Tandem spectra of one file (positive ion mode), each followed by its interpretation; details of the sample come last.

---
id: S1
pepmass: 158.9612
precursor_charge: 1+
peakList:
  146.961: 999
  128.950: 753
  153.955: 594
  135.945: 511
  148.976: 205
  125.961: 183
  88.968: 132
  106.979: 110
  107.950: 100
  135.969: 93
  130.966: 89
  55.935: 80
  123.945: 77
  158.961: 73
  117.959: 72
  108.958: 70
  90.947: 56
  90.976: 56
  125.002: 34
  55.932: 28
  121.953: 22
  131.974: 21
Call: Likely inorganic or metal-containing ion. Estimated probability 0.80. tR 0.6 min.

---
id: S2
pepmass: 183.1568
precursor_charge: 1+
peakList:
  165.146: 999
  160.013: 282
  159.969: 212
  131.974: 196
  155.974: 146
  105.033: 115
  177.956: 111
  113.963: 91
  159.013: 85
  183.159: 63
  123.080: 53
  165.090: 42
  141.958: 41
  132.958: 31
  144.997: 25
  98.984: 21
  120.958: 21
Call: Mass differences fit H2O to 165.146. No confident formula. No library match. tR 0.7 min.

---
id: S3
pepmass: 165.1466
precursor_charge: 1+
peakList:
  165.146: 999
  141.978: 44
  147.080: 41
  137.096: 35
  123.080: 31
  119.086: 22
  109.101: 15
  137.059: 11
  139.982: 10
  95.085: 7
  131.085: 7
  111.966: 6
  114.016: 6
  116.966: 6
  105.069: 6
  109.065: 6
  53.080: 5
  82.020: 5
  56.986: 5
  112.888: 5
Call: No confident formula. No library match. tR 1.2 min.

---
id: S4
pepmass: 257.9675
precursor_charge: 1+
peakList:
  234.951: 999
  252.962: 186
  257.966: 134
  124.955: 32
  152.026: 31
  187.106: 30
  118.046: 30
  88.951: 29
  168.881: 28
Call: Probably not a sample metabolite as such: calcium adduct ion, CaC7H6O8+. Estimated probability 0.54. tR 1.8 min.

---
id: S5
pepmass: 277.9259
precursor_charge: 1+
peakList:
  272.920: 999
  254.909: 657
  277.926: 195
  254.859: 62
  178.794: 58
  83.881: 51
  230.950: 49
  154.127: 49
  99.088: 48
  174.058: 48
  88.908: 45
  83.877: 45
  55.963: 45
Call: Likely inorganic or metal-containing ion. Estimated probability 0.65. tR 2.6 min.

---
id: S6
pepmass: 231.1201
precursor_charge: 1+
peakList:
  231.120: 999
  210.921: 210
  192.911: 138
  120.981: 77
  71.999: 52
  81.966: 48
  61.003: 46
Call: Composition C9H20NaO5+; not identified further. This ion alone may not settle the call. tR 2.6 min.

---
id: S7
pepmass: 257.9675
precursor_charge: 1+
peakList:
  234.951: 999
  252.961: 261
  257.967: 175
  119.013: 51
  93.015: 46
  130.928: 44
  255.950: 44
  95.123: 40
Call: Likely inorganic or metal-containing ion. Estimated probability 0.65. tR 3.9 min.

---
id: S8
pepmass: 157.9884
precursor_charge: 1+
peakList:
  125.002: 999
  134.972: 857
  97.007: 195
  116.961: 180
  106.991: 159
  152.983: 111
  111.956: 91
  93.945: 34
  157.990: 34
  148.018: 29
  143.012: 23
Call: Likely inorganic or metal-containing ion. Estimated probability 0.80. tR 4.3 min.

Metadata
Instrument: LTQ Orbitrap Elite
Study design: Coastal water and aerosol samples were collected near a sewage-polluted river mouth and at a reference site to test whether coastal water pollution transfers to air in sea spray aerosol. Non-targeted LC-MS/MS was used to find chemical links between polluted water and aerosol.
Run details: run type: blank
Data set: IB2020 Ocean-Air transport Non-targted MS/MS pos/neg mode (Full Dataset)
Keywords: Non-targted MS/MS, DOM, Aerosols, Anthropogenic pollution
